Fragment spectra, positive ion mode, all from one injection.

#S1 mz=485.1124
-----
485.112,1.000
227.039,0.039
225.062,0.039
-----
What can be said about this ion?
Ion formula C23H21F3N2NaO3S+; adduct and structure open. Another ion of the same compound would help confirm this. RT 8.3 min.

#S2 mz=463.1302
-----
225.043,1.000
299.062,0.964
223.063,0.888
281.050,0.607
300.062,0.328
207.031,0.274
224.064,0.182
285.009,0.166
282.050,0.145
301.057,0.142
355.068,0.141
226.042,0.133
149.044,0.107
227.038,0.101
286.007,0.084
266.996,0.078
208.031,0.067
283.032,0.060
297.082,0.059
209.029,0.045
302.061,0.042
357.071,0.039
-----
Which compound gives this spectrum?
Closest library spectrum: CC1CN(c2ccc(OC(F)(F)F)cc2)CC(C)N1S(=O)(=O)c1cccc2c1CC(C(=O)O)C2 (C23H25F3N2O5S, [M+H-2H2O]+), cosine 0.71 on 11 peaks; too weak to name it. Formula: undetermined. RT 8.3 min.

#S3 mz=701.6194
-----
384.326,1.000 C26H42NO+
401.352,0.424 C26H45N2O+
385.329,0.280
665.598,0.204 C44H77N2O2+ (2 H2O lost)
402.355,0.124
355.300,0.107 C25H39O+
666.605,0.099
131.085,0.068 C10H11+
386.331,0.041
105.069,0.041 C8H9+
367.297,0.034
667.605,0.029
145.100,0.023
356.305,0.022
403.359,0.021
117.070,0.021
-----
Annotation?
Best ion formula, uncertain: C44H81N2O4+. Likely class: Fatty Acyls. RT 9.6 min.
Structure candidates for C44H80N2O4 [M+H]+, most likely first: CCCCCCC(O)CCCCCCCCCCC(=O)NCc1cccc(CNC(=O)CCCCCCCCCCC(O)CCCCCC)c1: 28% | CCCCCCC(O)CCCCCCCCCCC(=O)NCc1ccc(CNC(=O)CCCCCCCCCCC(O)CCCCCC)cc1: 17% | CCCCCCCC(O)CCCCCCCCCC(=O)NCc1cccc(CNC(=O)CCCCCCCCCC(O)CCCCCCC)c1: 3% | none of these: 52%

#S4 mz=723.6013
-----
723.601,1.000 C44H80N2NaO4+ (precursor)
551.505,0.104
552.504,0.052
239.237,0.022 C16H31O+
109.100,0.014
313.267,0.012
-----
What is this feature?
Best ion formula, uncertain: C44H80N2NaO4+. Another ion of the same compound would help confirm this. RT 9.6 min.

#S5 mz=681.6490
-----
645.629,1.000 C42H81N2O2+ (2 H2O lost)
381.384,0.977 C24H49N2O+
646.633,0.441
382.386,0.253
364.358,0.199 C24H46NO+
647.634,0.113
663.641,0.074 C42H83N2O3+ (H2O lost)
100.112,0.071 C6H14N+
383.394,0.055
365.359,0.052
664.636,0.039
681.649,0.029 C42H85N2O4+ (precursor)
353.292,0.026
-----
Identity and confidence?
[M+H]+ of C42H84N2O4; a weak lead is CCCCCCC(O)CCCCCCCCCCC(=O)NCCCCCCNC(=O)CCCCCCCCCCC(O)CCCCCC or something close to it. Likely class: Fatty Acyls. RT 9.6 min.
Structure candidates for C42H84N2O4 [M+H]+, most likely first: CCCCCCC(O)CCCCCCCCCCC(=O)NCCCCCCNC(=O)CCCCCCCCCCC(O)CCCCCC: 51% | CCCCCCCCC(O)CCCCCCCCC(=O)NCCCCCCNC(=O)CCCCCCCCC(O)CCCCCCCC: 4% | none of these: 45%

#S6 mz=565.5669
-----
310.310,1.000 C20H40NO+
282.279,0.963 C18H36NO+
311.315,0.245
327.338,0.222 C20H43N2O+
299.305,0.190 C18H39N2O+
283.282,0.182
281.295,0.148 C18H37N2+
309.325,0.128 C20H41N2+
565.568,0.073 C36H73N2O2+ (precursor)
328.338,0.047
300.308,0.047
284.283,0.029
312.318,0.027
-----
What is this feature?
[M+H]+ of C36H72N2O2; a weak lead is N-[2-(hexadecanoylamino)ethyl]octadecanamide, CCCCCCCCCCCCCCCCCC(=O)NCCNC(=O)CCCCCCCCCCCCCCC or something close to it. RT 10.2 min.
Structure candidates for C36H72N2O2 [M+H]+, most likely first: N-[2-(hexadecanoylamino)ethyl]octadecanamide, CCCCCCCCCCCCCCCCCC(=O)NCCNC(=O)CCCCCCCCCCCCCCC: 43% | none of these: 57%

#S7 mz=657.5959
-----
358.311,1.000 C24H40NO+
384.327,0.660 C26H42NO+
359.314,0.240
375.336,0.229 C24H43N2O+
385.328,0.198
401.356,0.162
105.069,0.148 C8H9+
639.581,0.144 C42H75N2O2+ (H2O lost)
386.329,0.049
131.083,0.048
-----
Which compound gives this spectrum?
Best ion formula, uncertain: C42H77N2O3+. RT 10.5 min.

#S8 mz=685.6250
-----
386.341,1.000 C26H44NO+
384.326,0.593 C26H42NO+
387.346,0.287
403.369,0.281 C26H47N2O+
401.352,0.201 C26H45N2O+
667.614,0.189 C44H79N2O2+ (H2O lost)
385.328,0.182
668.616,0.112
402.355,0.087
404.370,0.087
105.070,0.061 C8H9+
355.298,0.049 C25H39O+
388.352,0.043
131.084,0.040
669.623,0.029
367.293,0.024
187.149,0.020
-----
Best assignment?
Best ion formula, uncertain: C44H81N2O3+. RT 11.1 min.
Structure candidates for C44H80N2O3 [M+H]+, most likely first: CCCCCCCCCCCCCCCCCC(=O)NCc1cccc(CNC(=O)CCCCCCCCCCC(O)CCCCCC)c1: 26% | none of these: 74%

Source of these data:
Mass spectrometer: maXis
Method: C18 UHPLC, positive mode, maXis Impact
Run type: blank
Project: GFOP - Food - plate26 fruit/veg mixed
